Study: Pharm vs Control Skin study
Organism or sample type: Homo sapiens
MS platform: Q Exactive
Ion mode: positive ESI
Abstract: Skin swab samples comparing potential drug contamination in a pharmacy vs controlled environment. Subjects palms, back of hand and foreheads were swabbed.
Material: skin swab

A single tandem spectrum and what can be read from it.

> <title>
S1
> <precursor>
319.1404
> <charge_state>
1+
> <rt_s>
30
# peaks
[51.0423,4]
[64.9561,5]
[70.0655,5] (C4H8N+)
[125.0233,6] (C6H5O3+)
[157.0498,20] (C7H9O4+)
[187.9003,7]
[227.0843,6]
[233.0926,63] (C12H13N2O3+)
[259.1080,100] (C14H15N2O3+)
Annotation: Likely formula C15H18N4O4 ([M+H]+, ion C15H19N4O4+). Likely class: Carboxylic acids and derivatives. This scan alone may not settle the call. Confidence 0.85.
Possible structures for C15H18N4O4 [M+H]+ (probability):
- histidyltyrosine, NC(Cc1cnc[nH]1)C(=O)NC(Cc1ccc(O)cc1)C(=O)O 0.28
- other 0.72
